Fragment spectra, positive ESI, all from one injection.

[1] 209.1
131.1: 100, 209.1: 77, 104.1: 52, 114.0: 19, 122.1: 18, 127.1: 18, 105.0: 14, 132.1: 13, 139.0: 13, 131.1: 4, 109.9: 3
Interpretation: Tentatively Bendazol, c1ccc(Cc2nc3ccccc3[nH]2)cc1 (C14H12N2, [M+H]+). (p = 0.66). Observed at 175 s.
Possible structures for C14H12N2 [M+H]+ (probability): Bendazol, c1ccc(Cc2nc3ccccc3[nH]2)cc1 0.66; none of these 0.34

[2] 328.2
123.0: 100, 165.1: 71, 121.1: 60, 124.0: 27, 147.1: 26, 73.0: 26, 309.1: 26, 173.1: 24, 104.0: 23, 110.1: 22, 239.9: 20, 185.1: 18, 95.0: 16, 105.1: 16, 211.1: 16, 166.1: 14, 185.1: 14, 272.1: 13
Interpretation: Likely Azaperone, O=C(CCCN1CCN(c2ccccn2)CC1)c1ccc(F)cc1 (C19H22FN3O, [M+H]+). Likely class: Organooxygen compounds. (p = 0.84). Observed at 175 s.
Possible structures for C19H22FN3O [M+H]+ (probability): Azaperone, O=C(CCCN1CCN(c2ccccn2)CC1)c1ccc(F)cc1 0.84; none of these 0.16

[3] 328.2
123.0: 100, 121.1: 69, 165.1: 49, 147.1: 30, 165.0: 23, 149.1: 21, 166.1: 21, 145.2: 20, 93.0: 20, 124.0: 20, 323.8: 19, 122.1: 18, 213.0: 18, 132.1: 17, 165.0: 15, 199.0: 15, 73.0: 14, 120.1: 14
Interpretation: Tentatively Azaperone, O=C(CCCN1CCN(c2ccccn2)CC1)c1ccc(F)cc1 (C19H22FN3O, [M+H]+). Likely class: Organooxygen compounds. (p = 0.58). Observed at 176 s.
Possible structures for C19H22FN3O [M+H]+ (probability): Azaperone, O=C(CCCN1CCN(c2ccccn2)CC1)c1ccc(F)cc1 0.58; O=C(CCCN1CCN(c2ccccn2)CC1)c1ccccc1F 0.08; none of these 0.34

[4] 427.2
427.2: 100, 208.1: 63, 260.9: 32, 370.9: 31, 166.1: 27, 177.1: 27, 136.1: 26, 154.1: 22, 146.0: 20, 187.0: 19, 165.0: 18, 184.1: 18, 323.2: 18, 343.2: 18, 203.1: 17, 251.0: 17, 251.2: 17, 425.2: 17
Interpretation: Likely Perospirone, O=C1C2CCCCC2C(=O)N1CCCCN1CCN(c2nsc3ccccc23)CC1 (C23H30N4O2S, [M+H]+). Likely class: Diazinanes. (p = 0.84). Observed at 178 s.
Possible structures for C23H30N4O2S [M+H]+ (probability): Perospirone, O=C1C2CCCCC2C(=O)N1CCCCN1CCN(c2nsc3ccccc23)CC1 0.84; none of these 0.16

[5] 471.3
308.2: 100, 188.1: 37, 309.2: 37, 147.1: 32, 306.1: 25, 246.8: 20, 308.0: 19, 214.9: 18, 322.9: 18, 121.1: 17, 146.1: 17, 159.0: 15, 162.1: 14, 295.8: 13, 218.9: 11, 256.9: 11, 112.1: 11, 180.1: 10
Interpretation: Tentative composition C28H35N6O+. This scan alone may not settle the call. Observed at 182 s.

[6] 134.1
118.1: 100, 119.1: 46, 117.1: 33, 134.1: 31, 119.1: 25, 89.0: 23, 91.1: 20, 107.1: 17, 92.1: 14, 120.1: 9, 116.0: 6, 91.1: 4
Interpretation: C9H12N+; most likely C9H11N as [M+H]+. No structure assigned. (p = 0.87). Observed at 186 s.
Possible structures for C9H11N [M+H]+ (probability): 2-Methylindoline, CC1Cc2ccccc2N1 0.10; none of these 0.90

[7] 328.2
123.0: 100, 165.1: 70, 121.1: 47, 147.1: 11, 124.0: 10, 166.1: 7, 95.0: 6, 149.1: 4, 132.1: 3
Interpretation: Likely Azaperone, O=C(CCCN1CCN(c2ccccn2)CC1)c1ccc(F)cc1 (C19H22FN3O, [M+H]+). Likely class: Organooxygen compounds. (p = 0.90). Observed at 186 s.
Possible structures for C19H22FN3O [M+H]+ (probability): Azaperone, O=C(CCCN1CCN(c2ccccn2)CC1)c1ccc(F)cc1 0.90; none of these 0.10

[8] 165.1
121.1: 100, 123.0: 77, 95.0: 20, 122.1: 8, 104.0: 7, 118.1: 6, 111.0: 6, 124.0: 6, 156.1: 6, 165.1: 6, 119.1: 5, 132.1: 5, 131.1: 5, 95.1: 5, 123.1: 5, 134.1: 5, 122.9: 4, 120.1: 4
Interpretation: Tentative composition C10H10FO+. Possibly formed in the source. Observed at 187 s.

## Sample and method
Mass spectrometer: maXis
Study design: A library of known pharmacologically active compounds was pooled by plate row and analysed by LC-MS/MS to build reference spectra for a spectral library. Each run holds a pool of compounds from one library stock plate, with no biological comparison.
Preparation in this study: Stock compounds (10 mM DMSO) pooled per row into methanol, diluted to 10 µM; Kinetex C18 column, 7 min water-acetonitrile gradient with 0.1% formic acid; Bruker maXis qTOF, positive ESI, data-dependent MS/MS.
Run type: standard
Extract: methanol
Dose: 10 µM
Project: NIH Pharmacologically Active Library
Repository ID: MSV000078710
